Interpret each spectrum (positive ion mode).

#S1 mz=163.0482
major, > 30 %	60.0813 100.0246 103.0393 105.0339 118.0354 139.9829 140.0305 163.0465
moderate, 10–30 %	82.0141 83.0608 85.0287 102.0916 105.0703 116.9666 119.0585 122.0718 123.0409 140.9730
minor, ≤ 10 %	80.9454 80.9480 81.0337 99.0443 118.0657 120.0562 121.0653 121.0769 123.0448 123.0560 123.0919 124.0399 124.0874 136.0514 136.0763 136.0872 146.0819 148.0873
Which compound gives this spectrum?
Ion formula probably C6H8N2NaO2+. A better scan would help confirm this. RT 217 s.

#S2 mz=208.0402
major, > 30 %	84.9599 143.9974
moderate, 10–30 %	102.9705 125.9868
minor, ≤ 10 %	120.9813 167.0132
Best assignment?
Probably not a sample metabolite as such: calcium adduct ion, CaC7H10N3O2+. RT 203 s.

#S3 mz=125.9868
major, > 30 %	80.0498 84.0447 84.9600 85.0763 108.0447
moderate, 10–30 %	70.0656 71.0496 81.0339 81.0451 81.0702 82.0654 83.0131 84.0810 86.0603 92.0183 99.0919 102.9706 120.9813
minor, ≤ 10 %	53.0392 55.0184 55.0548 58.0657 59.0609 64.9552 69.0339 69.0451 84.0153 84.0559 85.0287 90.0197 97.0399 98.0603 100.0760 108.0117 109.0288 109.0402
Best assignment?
Not annotated. RT 220 s.

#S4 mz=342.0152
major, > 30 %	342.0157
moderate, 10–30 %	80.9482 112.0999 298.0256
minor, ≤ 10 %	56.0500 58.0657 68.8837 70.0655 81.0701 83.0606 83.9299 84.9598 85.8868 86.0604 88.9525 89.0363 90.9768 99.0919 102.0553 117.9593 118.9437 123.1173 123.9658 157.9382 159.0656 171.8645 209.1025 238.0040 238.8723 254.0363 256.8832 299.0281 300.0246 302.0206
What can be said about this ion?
Precursor loses CO2 to 298.0256. Low-mass fragments fit 123.1173 C9H15+, 102.0553 C4H8NO2+, 99.0919 C5H11N2+, 86.0604 C4H8NO+, 83.0606 C4H7N2+, 81.0701 C6H9+, 70.0655 C4H8N+, 58.0657 C3H8N+, 56.0500 C3H6N+. RT 214 s.

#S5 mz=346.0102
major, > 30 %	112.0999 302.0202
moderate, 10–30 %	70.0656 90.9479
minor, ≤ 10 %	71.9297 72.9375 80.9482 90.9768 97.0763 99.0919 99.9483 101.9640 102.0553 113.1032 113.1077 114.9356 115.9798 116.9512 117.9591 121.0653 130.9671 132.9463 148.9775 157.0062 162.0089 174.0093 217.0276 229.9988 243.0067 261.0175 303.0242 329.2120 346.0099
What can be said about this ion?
Probably not a sample metabolite as such: iron adduct ion, FeC10H14N2O8+. RT 222 s.

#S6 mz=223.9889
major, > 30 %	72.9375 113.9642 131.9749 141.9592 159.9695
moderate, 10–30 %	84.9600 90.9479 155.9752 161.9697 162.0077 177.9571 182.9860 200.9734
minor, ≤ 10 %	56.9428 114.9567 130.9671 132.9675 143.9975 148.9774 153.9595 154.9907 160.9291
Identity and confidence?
Likely inorganic or metal-containing ion. RT 203 s.

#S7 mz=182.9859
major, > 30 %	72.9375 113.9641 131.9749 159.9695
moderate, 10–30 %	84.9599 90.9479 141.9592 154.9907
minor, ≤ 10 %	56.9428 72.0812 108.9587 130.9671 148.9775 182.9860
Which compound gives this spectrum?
Likely inorganic or metal-containing ion. RT 215 s.

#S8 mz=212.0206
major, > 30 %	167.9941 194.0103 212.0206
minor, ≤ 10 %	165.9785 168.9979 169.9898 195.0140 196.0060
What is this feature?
Likely 2-(1,3-benzothiazol-2-ylsulfanyl)ethanol, OCCSc1nc2ccccc2s1 (C9H9NOS2, [M+H]+). Likely class: Benzothiazoles. RT 207 s.
Peaks: 212.0206: precursor; 194.0103: C9H8NS2+ (H2O lost); 167.9941: C7H6NS2+ (C2H4O lost); 165.9785: C7H4NS2+ (C2H6O lost)
Ranked candidates for C9H9NOS2 [M+H]+: 2-(1,3-benzothiazol-2-ylsulfanyl)ethanol, OCCSc1nc2ccccc2s1 79%; something else 21%

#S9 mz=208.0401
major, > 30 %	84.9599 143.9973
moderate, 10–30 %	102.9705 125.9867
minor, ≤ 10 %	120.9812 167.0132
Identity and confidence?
Probably not a sample metabolite as such: calcium adduct ion, CaC7H10N3O2+. RT 225 s.

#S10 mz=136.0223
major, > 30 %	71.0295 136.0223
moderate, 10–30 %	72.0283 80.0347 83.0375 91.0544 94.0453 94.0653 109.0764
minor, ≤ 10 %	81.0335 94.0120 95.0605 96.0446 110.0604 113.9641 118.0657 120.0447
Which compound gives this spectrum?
Ion formula probably C7H6NS+. This spectrum alone may not be enough to confirm it. Some main peaks are unassigned, so the spectrum may be mixed. RT 212 s.

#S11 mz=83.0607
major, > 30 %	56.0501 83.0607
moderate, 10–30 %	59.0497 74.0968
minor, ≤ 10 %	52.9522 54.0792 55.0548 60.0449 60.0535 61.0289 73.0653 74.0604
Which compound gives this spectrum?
[M+H]+ of C4H6N2; best candidate, uncertain: Fomepizole, Cc1cn[nH]c1. Likely class: Azoles. RT 205 s.
Peaks: 83.0607: precursor; 56.0501: C3H6N+ (HCN lost)
Ranked candidates for C4H6N2 [M+H]+: Fomepizole, Cc1cn[nH]c1 62%; 4-methylimidazole, Cc1cnc[nH]1 6%; something else 32%

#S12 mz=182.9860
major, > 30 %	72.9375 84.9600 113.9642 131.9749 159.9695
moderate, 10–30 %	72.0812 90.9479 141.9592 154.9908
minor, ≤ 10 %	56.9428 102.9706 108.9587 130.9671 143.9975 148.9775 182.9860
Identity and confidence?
Likely inorganic or metal-containing ion. RT 204 s.

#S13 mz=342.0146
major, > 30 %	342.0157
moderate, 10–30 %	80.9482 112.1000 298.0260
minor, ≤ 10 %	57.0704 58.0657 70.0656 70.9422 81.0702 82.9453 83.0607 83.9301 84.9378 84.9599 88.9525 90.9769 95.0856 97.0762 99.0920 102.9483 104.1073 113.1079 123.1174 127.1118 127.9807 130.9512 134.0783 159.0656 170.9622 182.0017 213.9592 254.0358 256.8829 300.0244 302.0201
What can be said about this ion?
Precursor loses CO2 to 298.0260. Low-mass fragments fit 123.1174 C9H15+, 113.1079 C6H13N2+, 104.1073 C5H14NO+, 99.0920 C5H11N2+, 97.0762 C5H9N2+, 95.0856 C7H11+, 83.0607 C4H7N2+, 81.0702 C6H9+, 70.0656 C4H8N+, 58.0657 C3H8N+, 57.0704 C4H9+. RT 203 s.

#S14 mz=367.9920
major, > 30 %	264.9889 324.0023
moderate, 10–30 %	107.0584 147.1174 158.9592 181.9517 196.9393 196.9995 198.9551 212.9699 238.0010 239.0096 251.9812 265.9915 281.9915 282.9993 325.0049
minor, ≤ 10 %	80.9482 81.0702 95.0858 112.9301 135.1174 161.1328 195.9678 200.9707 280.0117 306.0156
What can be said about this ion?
Probably not a sample metabolite as such: iron adduct ion, FeC9H14NO11+. RT 202 s.

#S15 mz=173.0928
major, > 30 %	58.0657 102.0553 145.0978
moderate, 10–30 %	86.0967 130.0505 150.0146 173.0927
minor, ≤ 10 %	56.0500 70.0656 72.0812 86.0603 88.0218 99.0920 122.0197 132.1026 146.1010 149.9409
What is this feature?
Ion formula probably C7H13N2O3+. Likely class: Carboxylic acids and derivatives. RT 204 s.
Peaks: 173.0927: precursor; 145.0978: C6H13N2O2+ (CO lost); 130.0505: C5H8NO3+ (C2H5N lost); 102.0553: C4H8NO2+ (C3H5NO lost); 99.0920: C5H11N2+ (C2H2O3 lost); 86.0967: C5H12N+ (C2HNO3 lost); 86.0603: C4H8NO+ (C3H5NO2 lost); 72.0812: C4H10N+; 70.0656: C4H8N+; 58.0657: C3H8N+; 56.0500: C3H6N+

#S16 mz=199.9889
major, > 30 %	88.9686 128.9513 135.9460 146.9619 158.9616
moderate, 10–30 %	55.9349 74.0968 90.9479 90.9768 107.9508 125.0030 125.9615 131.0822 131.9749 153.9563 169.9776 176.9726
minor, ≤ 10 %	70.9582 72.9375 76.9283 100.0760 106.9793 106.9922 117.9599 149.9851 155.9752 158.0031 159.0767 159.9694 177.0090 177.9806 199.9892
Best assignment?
Likely inorganic or metal-containing ion. RT 215 s.

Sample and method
Organism: Mus musculus
Mass spectrometer: Q Exactive
Preparation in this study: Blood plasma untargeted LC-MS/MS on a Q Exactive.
Time: 10 weeks
Material: blood plasma
Study: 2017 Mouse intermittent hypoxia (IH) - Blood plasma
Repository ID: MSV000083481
